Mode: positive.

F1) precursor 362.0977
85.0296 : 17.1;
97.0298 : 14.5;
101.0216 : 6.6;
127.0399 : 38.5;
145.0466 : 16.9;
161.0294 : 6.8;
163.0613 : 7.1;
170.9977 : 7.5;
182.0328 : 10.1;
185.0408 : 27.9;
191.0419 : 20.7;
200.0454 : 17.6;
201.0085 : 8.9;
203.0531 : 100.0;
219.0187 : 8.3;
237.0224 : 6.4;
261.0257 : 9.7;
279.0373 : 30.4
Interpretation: Losses from the precursor: C6H10O5 to 200.0454, C6H12O6 to 182.0328. Small ions: 127.0399 C6H7O3+, 85.0296 C4H5O2+. No confident formula. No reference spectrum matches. Elutes at 209 s.

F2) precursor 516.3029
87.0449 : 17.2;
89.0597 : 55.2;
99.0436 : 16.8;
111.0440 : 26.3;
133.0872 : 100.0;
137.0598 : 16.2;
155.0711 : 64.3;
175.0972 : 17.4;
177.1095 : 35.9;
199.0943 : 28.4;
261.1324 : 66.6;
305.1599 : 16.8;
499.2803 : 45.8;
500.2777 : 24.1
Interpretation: Peaks explained: 261.1324 C12H21O6+, 133.0872 C6H13O3+. Likely formula C22H42O12 ([M+NH4]+, ion C22H46NO12+). Elutes at 213 s.
Candidates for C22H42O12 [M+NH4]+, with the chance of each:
  OCCOCCOCCOCCOC1COC2C(OCCOCCOCCOCCO)COC12, p=0.35
  O=C(CCCCC(=O)OCCOCCOCCOCCO)OCCOCCOCCOCCO, p=0.16
  other, p=0.49

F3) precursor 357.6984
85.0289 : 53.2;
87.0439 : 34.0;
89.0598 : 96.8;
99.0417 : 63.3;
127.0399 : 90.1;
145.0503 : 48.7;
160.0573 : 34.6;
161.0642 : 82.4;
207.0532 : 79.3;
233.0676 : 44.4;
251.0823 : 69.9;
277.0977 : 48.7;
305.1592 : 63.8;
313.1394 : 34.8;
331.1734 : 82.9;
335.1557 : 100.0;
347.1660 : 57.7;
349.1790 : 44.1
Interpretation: Small ions: 127.0399 C6H7O3+, 89.0598 C4H9O2+, 87.0439 C4H7O2+, 85.0289 C4H5O2+. Possible markers: 89.0598 (polyethylene glycol unit). No confident formula. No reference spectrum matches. Elutes at 237 s.

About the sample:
Source given for the study: food metagenome
MS platform: maXis
This injection: method: C18 reverse phase UHPLC, ESI positive, Bruker maXis impact HD; food category: food_source_complex; extract: ethanol-water (19:1); material: Custard; setting: solid material, frozen
Data set: GFOP - Food - Beverage - Data set 1
